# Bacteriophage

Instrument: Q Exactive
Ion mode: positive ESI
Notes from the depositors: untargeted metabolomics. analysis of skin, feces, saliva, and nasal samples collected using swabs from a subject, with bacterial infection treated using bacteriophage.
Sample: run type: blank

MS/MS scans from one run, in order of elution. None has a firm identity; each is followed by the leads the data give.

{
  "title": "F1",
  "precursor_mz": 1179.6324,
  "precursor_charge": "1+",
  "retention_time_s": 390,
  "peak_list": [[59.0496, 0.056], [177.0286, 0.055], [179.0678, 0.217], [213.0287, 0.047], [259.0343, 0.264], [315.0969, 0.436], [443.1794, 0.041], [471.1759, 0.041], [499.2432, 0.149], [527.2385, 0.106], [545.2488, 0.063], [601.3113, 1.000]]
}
Ion formula C56H102NaO20P2+; adduct and structure open. Another ion of the same compound would help confirm this. Much of the strong signal is not assigned to this ion.

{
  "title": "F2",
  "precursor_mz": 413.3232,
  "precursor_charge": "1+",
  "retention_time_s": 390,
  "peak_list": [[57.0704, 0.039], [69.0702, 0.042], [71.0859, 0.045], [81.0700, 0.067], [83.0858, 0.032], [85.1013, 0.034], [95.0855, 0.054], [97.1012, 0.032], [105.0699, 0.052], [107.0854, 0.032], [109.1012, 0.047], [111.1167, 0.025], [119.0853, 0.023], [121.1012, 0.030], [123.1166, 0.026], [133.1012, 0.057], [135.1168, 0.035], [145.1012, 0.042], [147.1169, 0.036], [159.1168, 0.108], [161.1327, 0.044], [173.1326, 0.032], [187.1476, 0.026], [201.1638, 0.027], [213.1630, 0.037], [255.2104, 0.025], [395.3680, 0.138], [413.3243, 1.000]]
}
Fragments with one fitting formula: 173.1326 C13H17+, 161.1327 C12H17+, 159.1168 C12H15+, 147.1169 C11H15+, 145.1012 C11H13+, 135.1168 C10H15+, 133.1012 C10H13+, 123.1166 C9H15+, 121.1012 C9H13+, 119.0853 C9H11+, 111.1167 C8H15+, 109.1012 C8H13+, 107.0854 C8H11+, 105.0699 C8H9+, 97.1012 C7H13+, 95.0855 C7H11+, 85.1013 C6H13+, 83.0858 C6H11+, 81.0700 C6H9+, 71.0859 C5H11+, 69.0702 C5H9+, 57.0704 C4H9+. Formula: undetermined. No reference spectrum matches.

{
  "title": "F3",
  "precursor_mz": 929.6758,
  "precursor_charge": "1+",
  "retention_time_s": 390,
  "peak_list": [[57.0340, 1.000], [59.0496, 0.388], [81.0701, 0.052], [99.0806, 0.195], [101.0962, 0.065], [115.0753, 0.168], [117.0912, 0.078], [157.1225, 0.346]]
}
Fragments with one fitting formula: 157.1225 C9H17O2+, 117.0912 C6H13O2+, 115.0753 C6H11O2+, 101.0962 C6H13O+, 99.0806 C6H11O+, 81.0701 C6H9+, 59.0496 C3H7O+, 57.0340 C3H5O+. Formula: undetermined. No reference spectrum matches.

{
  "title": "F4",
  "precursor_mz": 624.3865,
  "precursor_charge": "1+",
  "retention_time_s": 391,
  "peak_list": [[57.0340, 0.056, "C3H5O+"], [57.0705, 0.057, "C4H9+"], [59.0497, 0.119, "C3H7O+"], [89.0601, 0.056, "C4H9O2+"], [91.9007, 0.055], [133.0854, 0.051, "C6H13O3+"], [152.9947, 0.086, "C3H6O5P+"], [162.9789, 0.144, "C4H4O5P+"], [180.9897, 0.736, "C4H6O6P+"], [187.1335, 0.058, "C10H19O3+"], [207.0044, 0.052, "C6H8O6P+"], [216.9900, 0.044, "C7H6O6P+"], [219.0053, 0.117, "C7H8O6P+"], [235.0000, 0.372, "C7H8O7P+"], [237.0522, 0.123, "C8H14O6P+"], [244.9856, 0.192, "C8H6O7P+"], [262.9953, 1.000, "C8H8O8P+"], [293.1144, 0.094, "C12H22O6P+"], [319.0579, 0.247, "C12H16O8P+"], [347.1233, 0.043], [375.1214, 0.116], [393.1313, 0.087], [449.1931, 0.257], [505.2572, 0.045]]
}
Best ion formula, uncertain: C30H59NO10P+.

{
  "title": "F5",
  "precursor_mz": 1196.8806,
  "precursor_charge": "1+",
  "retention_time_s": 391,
  "peak_list": [[57.0340, 0.139, "C3H5O+"], [59.0497, 1.000, "C3H7O+"], [87.0442, 0.055, "C4H7O2+"], [99.0804, 0.059, "C6H11O+"], [101.0962, 0.045, "C6H13O+"], [115.0752, 0.154, "C6H11O2+"], [117.0910, 0.350, "C6H13O2+"], [175.1326, 0.138, "C9H19O3+"], [233.1734, 0.051]]
}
[M+NH4]+ of C60H122O21; best candidate, uncertain: CC(O)COC(C)COC(C)COC(C)COC(C)COC(C)COC(C)COC(C)COC(C)COC(C)COC(C)COC(C)COC(C)COC(C)COC(C)COC(C)COC(C)COC(C)COC(C)COC(C)CO.
Ranked candidates for C60H122O21 [M+NH4]+: CC(O)COC(C)COC(C)COC(C)COC(C)COC(C)COC(C)COC(C)COC(C)COC(C)COC(C)COC(C)COC(C)COC(C)COC(C)COC(C)COC(C)COC(C)COC(C)COC(C)CO 0.53 | other 0.47

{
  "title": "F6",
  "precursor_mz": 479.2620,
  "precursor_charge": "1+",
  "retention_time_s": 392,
  "peak_list": [[55.0546, 0.029, "C4H7+"], [57.0704, 0.042, "C4H9+"], [59.0496, 0.044, "C3H7O+"], [71.0859, 0.023, "C5H11+"], [73.0653, 0.018, "C4H9O+"], [81.0704, 0.021, "C6H9+"], [85.1011, 0.026, "C6H13+"], [89.0597, 0.022, "C4H9O2+"], [95.0855, 0.021, "C7H11+"], [103.0751, 0.019, "C5H11O2+"], [123.0782, 0.063, "C6H12NaO+"], [167.0677, 0.022, "C7H12NaO3+"], [183.0989, 0.024, "C8H16NaO3+"], [204.1581, 0.018], [207.0995, 0.165, "C10H16NaO3+"], [337.2353, 0.024, "C18H34NaO4+"], [367.1376, 0.039, "C16H24NaO8+"], [423.2001, 0.141, "C20H32NaO8+"], [479.2618, 1.000, "C24H40NaO8+ (precursor)"]]
}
Best ion formula, uncertain: C24H40NaO8+.
Ranked candidates for C24H40O8 [M+Na]+: CC(C)COC(=O)C1C(C(=O)OCC(C)C)C(C(=O)OCC(C)C)C1C(=O)OCC(C)C 0.23 | other 0.77

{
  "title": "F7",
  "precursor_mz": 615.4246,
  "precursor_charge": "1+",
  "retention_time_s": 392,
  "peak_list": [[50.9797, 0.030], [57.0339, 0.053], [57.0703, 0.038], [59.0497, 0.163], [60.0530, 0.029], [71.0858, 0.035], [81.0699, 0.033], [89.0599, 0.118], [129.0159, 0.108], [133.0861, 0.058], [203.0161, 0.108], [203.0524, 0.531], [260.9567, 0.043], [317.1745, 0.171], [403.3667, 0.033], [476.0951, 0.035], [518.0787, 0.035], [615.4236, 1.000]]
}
Fragments with one fitting formula: 133.0861 C6H13O3+, 89.0599 C4H9O2+, 81.0699 C6H9+, 71.0858 C5H11+, 59.0497 C3H7O+, 57.0703 C4H9+, 57.0339 C3H5O+. Commonly read as 89.0599 (polyethylene glycol unit), though other structures fit. Formula: undetermined. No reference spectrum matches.

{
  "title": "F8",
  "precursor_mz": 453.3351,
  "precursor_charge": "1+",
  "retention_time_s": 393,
  "peak_list": [[57.0704, 0.114, "C4H9+"], [59.0497, 0.114, "C3H7O+"], [67.0545, 0.063, "C5H7+"], [69.0702, 0.098, "C5H9+"], [71.0859, 0.074, "C5H11+"], [81.0700, 0.103, "C6H9+"], [83.0860, 0.057, "C6H11+"], [89.0597, 0.141], [95.0856, 0.147, "C7H11+"], [97.0650, 0.066, "C6H9O+"], [97.1010, 0.077, "C7H13+"], [103.0755, 0.108, "C5H11O2+"], [107.0855, 0.102, "C8H11+"], [109.1012, 0.103, "C8H13+"], [121.1014, 0.082, "C9H13+"], [123.1175, 0.059, "C9H15+"], [125.0601, 0.093, "C7H9O2+"], [133.0859, 0.074], [135.1164, 0.074, "C10H15+"], [159.1168, 0.067, "C12H15+"], [187.1116, 0.122, "C13H15O+"], [325.2513, 0.133], [340.2760, 0.738, "C24H36O+•"], [369.3170, 0.144], [407.3322, 0.095, "C29H43O+"], [411.3250, 0.265, "C28H43O2+"], [435.3260, 0.135, "C30H43O2+"], [453.3369, 1.000, "C30H45O3+ (precursor)"]]
}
Best ion formula, uncertain: C30H45O3+.

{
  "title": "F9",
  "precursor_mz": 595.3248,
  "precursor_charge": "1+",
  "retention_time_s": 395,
  "peak_list": [[57.0341, 0.060, "C3H5O+"], [57.0704, 0.334, "C4H9+"], [59.0497, 0.104, "C3H7O+"], [71.0131, 0.071, "C3H3O2+"], [87.0443, 0.048, "C4H7O2+"], [89.0234, 0.446, "C3H5O3+"], [89.0598, 0.062, "C4H9O2+"], [98.9841, 0.107, "H4O4P+"], [99.0077, 0.705, "C4H3O3+"], [117.0179, 0.062, "C4H5O4+"], [145.0859, 0.060, "C7H13O3+"], [152.9950, 0.229, "C3H6O5P+"], [155.0702, 0.134, "C8H11O3+"], [162.9792, 0.179, "C4H4O5P+"], [173.0808, 0.087, "C8H13O4+"], [180.9897, 1.000, "C4H6O6P+"], [199.0002, 0.078, "C4H8O7P+"], [237.0525, 0.089, "C8H14O6P+"], [253.0469, 0.043, "C8H14O7P+"], [409.1264, 0.121, "C16H26O10P+"]]
}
Best ion formula, uncertain: C28H52O11P+.

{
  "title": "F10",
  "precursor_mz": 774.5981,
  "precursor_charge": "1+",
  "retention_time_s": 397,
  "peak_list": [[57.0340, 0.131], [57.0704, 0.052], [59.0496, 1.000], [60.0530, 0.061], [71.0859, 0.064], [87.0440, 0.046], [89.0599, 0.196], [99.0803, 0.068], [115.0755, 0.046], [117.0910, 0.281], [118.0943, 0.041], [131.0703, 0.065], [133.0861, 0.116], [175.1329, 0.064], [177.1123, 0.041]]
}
Fragments with one fitting formula: 133.0861 C6H13O3+, 131.0703 C6H11O3+, 117.0910 C6H13O2+, 99.0803 C6H11O+, 89.0599 C4H9O2+, 71.0859 C5H11+, 59.0496 C3H7O+, 57.0704 C4H9+, 57.0340 C3H5O+. Commonly read as 89.0599 (polyethylene glycol unit), though other structures fit. Formula: undetermined. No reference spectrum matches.

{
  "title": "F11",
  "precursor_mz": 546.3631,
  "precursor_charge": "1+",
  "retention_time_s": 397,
  "peak_list": [[60.0449, 0.298], [89.0595, 0.090, "C4H9O2+"], [109.0651, 0.066, "C7H9O+"], [126.0915, 0.204], [127.0752, 0.082, "C7H11O2+"], [136.0752, 0.056], [137.0596, 0.057, "C8H9O2+"], [151.0753, 0.093, "C9H11O2+"], [154.0862, 0.176, "C8H12NO2+"], [162.1124, 0.071, "C7H16NO3+"], [172.0971, 0.130, "C8H14NO3+"], [177.0548, 0.244, "C10H9O3+"], [179.0701, 0.188, "C10H11O3+"], [190.1073, 0.063, "C8H16NO4+"], [195.0653, 0.104, "C10H11O4+"], [205.0495, 0.118, "C11H9O4+"], [207.0649, 0.234, "C11H11O4+"], [223.0601, 0.597, "C11H11O5+"], [233.0447, 0.058, "C12H9O5+"], [241.0726, 0.079], [251.0550, 1.000, "C12H11O6+"], [269.0658, 0.474, "C12H13O7+"], [279.1231, 0.109, "C15H19O5+"], [297.1345, 0.101], [307.1173, 0.140], [325.1283, 0.521], [381.1888, 0.180], [528.4182, 0.208]]
}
Best ion formula, uncertain: C28H52NO9+.

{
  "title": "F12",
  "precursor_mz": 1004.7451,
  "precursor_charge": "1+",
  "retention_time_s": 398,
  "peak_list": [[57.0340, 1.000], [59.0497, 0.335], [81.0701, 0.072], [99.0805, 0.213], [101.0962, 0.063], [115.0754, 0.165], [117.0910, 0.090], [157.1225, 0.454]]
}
Fragments with one fitting formula: 157.1225 C9H17O2+, 117.0910 C6H13O2+, 115.0754 C6H11O2+, 101.0962 C6H13O+, 99.0805 C6H11O+, 81.0701 C6H9+, 59.0497 C3H7O+, 57.0340 C3H5O+. Formula: undetermined. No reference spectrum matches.

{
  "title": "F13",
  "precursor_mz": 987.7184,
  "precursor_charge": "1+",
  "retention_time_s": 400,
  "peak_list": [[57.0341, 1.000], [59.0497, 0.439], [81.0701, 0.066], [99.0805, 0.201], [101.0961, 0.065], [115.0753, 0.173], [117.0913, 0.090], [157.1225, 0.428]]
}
Fragments with one fitting formula: 157.1225 C9H17O2+, 117.0913 C6H13O2+, 115.0753 C6H11O2+, 101.0961 C6H13O+, 99.0805 C6H11O+, 81.0701 C6H9+, 59.0497 C3H7O+, 57.0341 C3H5O+. Formula: undetermined. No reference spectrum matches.

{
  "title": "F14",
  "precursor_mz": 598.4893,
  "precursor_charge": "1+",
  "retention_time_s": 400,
  "peak_list": [[57.0341, 0.052, "C3H5O+"], [57.0704, 0.231, "C4H9+"], [59.0497, 0.112, "C3H7O+"], [71.0859, 0.245, "C5H11+"], [73.0651, 0.066, "C4H9O+"], [83.0858, 0.047, "C6H11+"], [85.1013, 0.202, "C6H13+"], [87.0442, 0.067, "C4H7O2+"], [89.0598, 1.000], [97.1011, 0.056, "C7H13+"], [111.1169, 0.043, "C8H15+"], [117.0910, 0.096, "C6H13O2+"], [133.0860, 0.527], [177.1122, 0.137], [299.2947, 0.050, "C19H39O2+"], [371.2285, 0.041, "C16H35O9+"], [581.4615, 0.040, "C31H65O9+"]]
}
[M+NH4]+ of C31H64O9; a weak lead is CCCCCCCCCCCCCCCOCCOCCOCCOCCOCCOCCOCCOCCO or something close to it.
Ranked candidates for C31H64O9 [M+NH4]+: CCCCCCCCCCCCCCCOCCOCCOCCOCCOCCOCCOCCOCCO 0.64 | other 0.36

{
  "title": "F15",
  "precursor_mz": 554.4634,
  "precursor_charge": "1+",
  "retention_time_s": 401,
  "peak_list": [[57.0704, 0.213, "C4H9+"], [71.0859, 0.259, "C5H11+"], [73.0651, 0.063, "C4H9O+"], [83.0858, 0.051, "C6H11+"], [85.1013, 0.174, "C6H13+"], [89.0599, 1.000], [97.1013, 0.053, "C7H13+"], [117.0913, 0.048, "C6H13O2+"], [133.0860, 0.479], [177.1122, 0.166], [299.2943, 0.041, "C19H39O2+"], [327.2015, 0.082, "C14H31O8+"], [537.4384, 0.066, "C29H61O8+"]]
}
[M+NH4]+ of C29H60O8; a weak lead is CCCCCCCCCCCCCCCOCCOCCOCCOCCOCCOCCOCCO or something close to it. Likely class: Organooxygen compounds.
Ranked candidates for C29H60O8 [M+NH4]+: CCCCCCCCCCCCCCCOCCOCCOCCOCCOCCOCCOCCO 0.65 | other 0.35

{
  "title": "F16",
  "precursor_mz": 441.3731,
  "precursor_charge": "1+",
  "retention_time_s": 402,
  "peak_list": [[55.0547, 0.228, "C4H7+"], [57.0705, 0.313, "C4H9+"], [69.0704, 0.423, "C5H9+"], [71.0860, 0.344, "C5H11+"], [81.0700, 0.476, "C6H9+"], [83.0859, 0.620, "C6H11+"], [93.0700, 0.259, "C7H9+"], [95.0857, 1.000, "C7H11+"], [107.0856, 0.392, "C8H11+"], [109.1013, 0.963, "C8H13+"], [111.0805, 0.271, "C7H11O+"], [111.1170, 0.230, "C8H15+"], [119.0856, 0.485, "C9H11+"], [121.1011, 0.579, "C9H13+"], [123.1167, 0.533, "C9H15+"], [133.1015, 0.310, "C10H13+"], [135.1166, 0.441, "C10H15+"], [137.1327, 0.356, "C10H17+"], [149.1327, 0.309, "C11H17+"], [159.1172, 0.222, "C12H15+"], [163.1483, 0.281, "C12H19+"], [191.1805, 0.307], [213.1642, 0.260, "C16H21+"], [231.2113, 0.324, "C17H27+"], [235.1699, 0.252, "C15H23O2+"], [405.3514, 0.280, "C30H45+"], [423.3727, 0.379], [441.3735, 0.753, "C30H49O2+ (precursor)"]]
}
Ion formula C30H49O2+; adduct and structure open. This scan alone may not settle the call.

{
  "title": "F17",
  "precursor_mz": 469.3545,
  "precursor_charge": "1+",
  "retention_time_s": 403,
  "peak_list": [[55.0547, 0.177, "C4H7+"], [57.0704, 0.458, "C4H9+"], [67.0547, 0.105, "C5H7+"], [69.0702, 0.184, "C5H9+"], [71.0859, 0.268, "C5H11+"], [81.0702, 0.262, "C6H9+"], [83.0857, 1.000, "C6H11+"], [85.1013, 0.196, "C6H13+"], [93.0701, 0.078, "C7H9+"], [95.0856, 0.339, "C7H11+"], [97.0648, 0.049, "C6H9O+"], [97.1011, 0.146, "C7H13+"], [109.1013, 0.253, "C8H13+"], [111.0805, 0.515, "C7H11O+"], [121.1015, 0.053, "C9H13+"], [123.1170, 0.094, "C9H15+"], [127.1120, 0.125, "C8H15O+"], [129.0909, 0.126, "C7H13O2+"], [137.1326, 0.050, "C10H17+"], [139.0753, 0.096, "C8H11O2+"], [157.0865, 0.182, "C8H13O3+"], [175.0967, 0.674, "C8H15O4+"], [213.1124, 0.210, "C11H17O4+"], [239.2370, 0.070, "C16H31O+"], [401.3007, 0.242], [423.3279, 0.045], [451.3250, 0.062], [469.3536, 0.809, "C27H49O6+ (precursor)"]]
}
Best ion formula, uncertain: C27H49O6+.

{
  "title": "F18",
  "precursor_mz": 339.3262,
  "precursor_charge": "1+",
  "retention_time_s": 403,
  "peak_list": [[55.0548, 0.241, "C4H7+"], [57.0704, 1.000, "C4H9+"], [67.0546, 0.194, "C5H7+"], [69.0703, 0.639, "C5H9+"], [71.0859, 0.838, "C5H11+"], [81.0702, 0.522, "C6H9+"], [83.0858, 0.632, "C6H11+"], [85.1014, 0.597, "C6H13+"], [93.0700, 0.232, "C7H9+"], [95.0856, 0.488, "C7H11+"], [97.0650, 0.204, "C6H9O+"], [97.1013, 0.612, "C7H13+"], [107.0855, 0.264, "C8H11+"], [109.1013, 0.338, "C8H13+"], [111.0805, 0.174, "C7H11O+"], [111.1169, 0.266, "C8H15+"], [121.1014, 0.413, "C9H13+"], [123.1168, 0.149, "C9H15+"], [125.0963, 0.234, "C8H13O+"], [135.1170, 0.402, "C10H15+"], [139.1117, 0.238, "C9H15O+"], [149.1327, 0.347, "C11H17+"], [153.1276, 0.198, "C10H17O+"], [163.1485, 0.208, "C12H19+"], [177.1637, 0.179, "C13H21+"], [191.1798, 0.121], [303.3046, 0.322, "C22H39+"], [321.3150, 0.203, "C22H41O+"]]
}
[M+H-H2O]+ of C22H44O3; a weak lead is 8-hydroxydocosanoic acid, CCCCCCCCCCCCCCC(O)CCCCCCC(=O)O or something close to it.

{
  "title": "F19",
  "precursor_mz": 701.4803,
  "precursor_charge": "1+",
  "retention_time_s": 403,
  "peak_list": [[57.0340, 0.416, "C3H5O+"], [59.0077, 0.044], [59.0497, 1.000, "C3H7O+"], [89.0597, 0.201, "C4H9O2+"], [96.8829, 0.050], [99.0800, 0.063, "C6H11O+"], [115.0754, 0.056, "C6H11O2+"], [117.0908, 0.285, "C6H13O2+"], [131.0703, 0.132, "C6H11O3+"], [156.0631, 0.052], [157.1230, 0.089, "C9H17O2+"], [175.1322, 0.089, "C9H19O3+"], [526.9210, 0.059], [701.4824, 0.441, "C36H70NaO11+ (precursor)"]]
}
[M+Na]+ of C36H70O11; a weak lead is CCCCCCCCC=CCCCCCCCC(=O)OCCOCCOCCOCCOCCOCCOCCOCCOCCO or something close to it. Another ion of the same compound would help confirm this.
